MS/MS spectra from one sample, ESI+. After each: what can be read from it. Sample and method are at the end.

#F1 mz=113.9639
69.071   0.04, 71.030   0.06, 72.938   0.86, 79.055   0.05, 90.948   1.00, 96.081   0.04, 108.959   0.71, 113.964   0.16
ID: Probably not a sample metabolite as such: iron adduct ion, FeC2H4NO+. RT = 1167 s

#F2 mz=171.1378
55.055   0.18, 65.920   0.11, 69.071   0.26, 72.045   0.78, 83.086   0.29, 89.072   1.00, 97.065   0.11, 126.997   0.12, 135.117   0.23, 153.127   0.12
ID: Ion C10H19O2+, likely [M+H]+ of C10H18O2; structure open. RT = 1142 s

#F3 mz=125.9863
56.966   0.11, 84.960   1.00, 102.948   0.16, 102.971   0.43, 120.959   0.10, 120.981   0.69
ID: Likely inorganic or metal-containing ion. RT = 1163 s

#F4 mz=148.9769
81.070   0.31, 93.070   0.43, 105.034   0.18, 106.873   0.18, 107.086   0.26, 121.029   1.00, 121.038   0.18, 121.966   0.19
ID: Neutral losses: HCN to 121.966. Formula: undetermined. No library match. RT = 1155 s

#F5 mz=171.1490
55.055   0.08 <C4H7+>, 69.071   0.19 <C5H9+>, 72.045   0.52 <C3H6NO+ loss of C6H13N>, 83.086   0.15 <C6H11+ loss of C3H8N2O>, 89.071   0.71 <C3H9N2O+ loss of C6H10>, 97.065   0.06 <C6H9O+ loss of C3H10N2>, 111.117   0.07 <C8H15+ loss of CH4N2O>, 135.117   0.12, 153.128   0.09, 171.149   1.00 <precursor>
ID: Tentatively 3-Cyclohexyl-1,1-dimethylurea, CN(C)C(=O)NC1CCCCC1 (C9H18N2O, [M+H]+). RT = 1148 s.
Candidates for C9H18N2O [M+H]+, with the chance of each: 3-Cyclohexyl-1,1-dimethylurea, CN(C)C(=O)NC1CCCCC1 0.60 | none of these 0.40

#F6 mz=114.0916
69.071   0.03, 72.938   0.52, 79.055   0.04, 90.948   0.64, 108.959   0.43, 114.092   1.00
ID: Best ion formula, uncertain: C6H12NO+. Much of the strong signal is not assigned to this ion. RT = 1122 s

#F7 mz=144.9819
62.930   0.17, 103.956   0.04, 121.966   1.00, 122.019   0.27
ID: Likely inorganic or metal-containing ion. RT = 1150 s

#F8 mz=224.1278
92.014   0.12, 93.071   0.24 <C7H9+>, 121.065   0.21 <C8H9O+>, 132.959   0.10, 139.851   0.08, 155.975   0.24, 165.055   0.30 <C9H9O3+ loss of C3H9N>, 177.956   0.22, 200.973   0.23, 224.128   1.00 <precursor>
ID: Best ion formula, uncertain: C12H18NO3+. RT = 1157 s

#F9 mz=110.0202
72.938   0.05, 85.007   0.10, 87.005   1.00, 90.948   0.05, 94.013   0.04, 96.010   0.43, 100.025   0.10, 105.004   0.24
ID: Probably not a sample metabolite as such: magnesium adduct ion, MgC2H4N3O+. RT = 1120 s

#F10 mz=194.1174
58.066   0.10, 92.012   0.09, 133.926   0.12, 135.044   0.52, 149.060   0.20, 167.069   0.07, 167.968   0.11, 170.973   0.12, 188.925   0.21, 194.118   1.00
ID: Composition C11H16NO2+; not identified further. A better scan would help confirm this. RT = 1128 s

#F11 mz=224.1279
79.055   0.09 <C6H7+>, 91.055   0.08 <C7H7+>, 93.070   0.40 <C7H9+>, 121.065   0.16 <C8H9O+>, 132.959   0.09, 155.974   0.27, 165.055   0.36 <C9H9O3+ loss of C3H9N>, 177.957   0.27, 200.972   0.26, 224.128   1.00 <precursor>
ID: Best ion formula, uncertain: C12H18NO3+. RT = 1112 s

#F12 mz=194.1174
58.066   0.15 <C3H8N+>, 96.108   0.07, 133.926   0.08, 135.044   0.52 <C8H7O2+ loss of C3H9N>, 149.060   0.14 <C9H9O2+ loss of C2H7N>, 167.831   0.07, 167.968   0.09, 170.915   0.11, 188.924   0.32, 194.117   1.00 <precursor>
ID: Tentatively (4-carboxyphenyl)methyl-trimethylazanium, C[N+](C)(C)Cc1ccc(C(=O)O)cc1 (C11H16NO2, [M]+). RT = 1162 s.
Candidates for C11H16NO2 [M]+, with the chance of each: (4-carboxyphenyl)methyl-trimethylazanium, C[N+](C)(C)Cc1ccc(C(=O)O)cc1 0.65 | (3-carboxyphenyl)methyl-trimethylazanium, C[N+](C)(C)Cc1cccc(C(=O)O)c1 0.03 | none of these 0.32

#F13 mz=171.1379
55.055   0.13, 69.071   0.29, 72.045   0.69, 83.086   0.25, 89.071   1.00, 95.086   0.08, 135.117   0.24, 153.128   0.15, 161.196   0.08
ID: Ion C10H19O2+, likely [M+H]+ of C10H18O2; structure open. RT = 1116 s

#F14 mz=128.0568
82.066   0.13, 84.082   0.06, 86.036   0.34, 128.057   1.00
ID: Tentatively Ammeline, Nc1nc(N)nc(O)n1 (C3H5N5O, [M+H]+). A better scan would help confirm this. RT = 1118 s.
Candidates for C3H5N5O [M+H]+, with the chance of each: Ammeline, Nc1nc(N)nc(O)n1 0.61 | none of these 0.39

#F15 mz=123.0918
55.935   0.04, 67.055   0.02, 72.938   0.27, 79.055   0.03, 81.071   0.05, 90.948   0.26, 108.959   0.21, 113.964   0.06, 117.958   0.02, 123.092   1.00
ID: Best ion formula, uncertain: C7H11N2+. The call may need more than this one scan. RT = 1130 s

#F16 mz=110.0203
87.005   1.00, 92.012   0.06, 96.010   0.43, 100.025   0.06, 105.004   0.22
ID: Probably not a sample metabolite as such: magnesium adduct ion, MgC2H4N3O+. RT = 1142 s

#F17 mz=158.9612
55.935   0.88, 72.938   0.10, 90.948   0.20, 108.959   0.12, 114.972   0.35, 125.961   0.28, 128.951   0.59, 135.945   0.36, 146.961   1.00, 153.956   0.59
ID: Likely inorganic or metal-containing ion. RT = 1160 s

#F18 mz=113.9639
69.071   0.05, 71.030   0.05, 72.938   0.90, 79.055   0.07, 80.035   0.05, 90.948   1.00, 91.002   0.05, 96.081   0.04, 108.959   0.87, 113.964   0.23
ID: Probably not a sample metabolite as such: iron adduct ion, FeC2H4NO+. RT = 1121 s

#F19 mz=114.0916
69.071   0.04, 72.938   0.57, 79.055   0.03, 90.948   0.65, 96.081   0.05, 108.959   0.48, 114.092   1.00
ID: Best ion formula, uncertain: C6H12NO+. Much of the strong signal is not assigned to this ion. RT = 1144 s

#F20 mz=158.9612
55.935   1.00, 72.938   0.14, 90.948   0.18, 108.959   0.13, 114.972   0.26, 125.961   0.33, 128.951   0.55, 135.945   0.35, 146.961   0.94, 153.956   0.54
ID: Likely inorganic or metal-containing ion. RT = 1138 s

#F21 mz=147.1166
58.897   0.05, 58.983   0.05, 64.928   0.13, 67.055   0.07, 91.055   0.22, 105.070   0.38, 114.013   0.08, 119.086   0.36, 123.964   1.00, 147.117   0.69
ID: Best ion formula, uncertain: C11H15+. RT = 1165 s

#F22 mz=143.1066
55.055   0.77 <C4H7+ loss of C4H8O2>, 55.935   0.23, 69.071   0.15 <C5H9+ loss of C3H6O2>, 83.086   0.40 <C6H11+ loss of C2H4O2>, 97.102   1.00 <C7H13+ loss of CH2O2>, 107.086   0.10 <C8H11+ loss of 2 H2O>, 119.960   0.17, 120.024   0.25, 125.096   0.42 <C8H13O+ loss of H2O>, 137.971   0.57
ID: Tentatively gamma-Octanolactone, CCCCC1CCC(=O)O1 (C8H14O2, [M+H]+). Likely class: Lactones. RT = 1145 s.
Candidates for C8H14O2 [M+H]+, with the chance of each: gamma-Octanolactone, CCCCC1CCC(=O)O1 0.51 | CCCC1CCCC(=O)O1 0.17 | none of these 0.32

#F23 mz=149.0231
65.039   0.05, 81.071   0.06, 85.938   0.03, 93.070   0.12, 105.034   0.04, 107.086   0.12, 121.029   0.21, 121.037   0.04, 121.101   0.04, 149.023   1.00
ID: Composition C8H5O3+; not identified further. RT = 1153 s

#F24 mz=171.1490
55.055   0.09 <C4H7+>, 69.071   0.17 <C5H9+>, 72.045   0.43 <C3H6NO+ loss of C6H13N>, 83.086   0.18 <C6H11+ loss of C3H8N2O>, 85.914   0.06, 89.071   0.54 <C3H9N2O+ loss of C6H10>, 97.065   0.07 <C6H9O+ loss of C3H10N2>, 135.117   0.08, 153.127   0.06, 171.149   1.00 <precursor>
ID: Tentatively 3-Cyclohexyl-1,1-dimethylurea, CN(C)C(=O)NC1CCCCC1 (C9H18N2O, [M+H]+). RT = 1126 s.
Candidates for C9H18N2O [M+H]+, with the chance of each: 3-Cyclohexyl-1,1-dimethylurea, CN(C)C(=O)NC1CCCCC1 0.60 | none of these 0.40

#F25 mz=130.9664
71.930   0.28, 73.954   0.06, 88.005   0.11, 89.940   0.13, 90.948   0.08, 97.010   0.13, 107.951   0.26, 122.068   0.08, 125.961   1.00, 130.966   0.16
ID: Likely inorganic or metal-containing ion. RT = 1157 s

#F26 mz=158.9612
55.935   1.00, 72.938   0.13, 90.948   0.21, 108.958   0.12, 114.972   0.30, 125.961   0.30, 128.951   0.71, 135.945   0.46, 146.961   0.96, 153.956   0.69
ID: Likely inorganic or metal-containing ion. RT = 1115 s

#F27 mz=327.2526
50.059   0.06, 57.071   1.00 <C4H9+>, 62.045   0.05, 67.055   0.09 <C5H7+>, 78.894   0.07, 109.102   0.09 <C8H13+>, 127.112   0.34 <C8H15O+>, 180.136   0.07, 302.807   0.08, 327.252   0.35 <precursor>
ID: Best ion formula, uncertain: C19H35O4+. RT = 1130 s

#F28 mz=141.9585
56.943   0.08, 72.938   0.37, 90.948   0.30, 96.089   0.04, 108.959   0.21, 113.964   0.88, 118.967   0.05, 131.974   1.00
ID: Likely inorganic or metal-containing ion. RT = 1160 s

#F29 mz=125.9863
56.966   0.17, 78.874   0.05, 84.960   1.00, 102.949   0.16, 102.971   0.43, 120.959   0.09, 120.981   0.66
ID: Likely inorganic or metal-containing ion. RT = 1116 s

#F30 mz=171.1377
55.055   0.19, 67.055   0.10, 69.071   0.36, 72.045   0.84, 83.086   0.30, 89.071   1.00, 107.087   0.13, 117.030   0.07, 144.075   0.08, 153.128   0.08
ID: Ion C10H19O2+, likely [M+H]+ of C10H18O2; structure open. RT = 1165 s

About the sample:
MS platform: Q Exactive
Study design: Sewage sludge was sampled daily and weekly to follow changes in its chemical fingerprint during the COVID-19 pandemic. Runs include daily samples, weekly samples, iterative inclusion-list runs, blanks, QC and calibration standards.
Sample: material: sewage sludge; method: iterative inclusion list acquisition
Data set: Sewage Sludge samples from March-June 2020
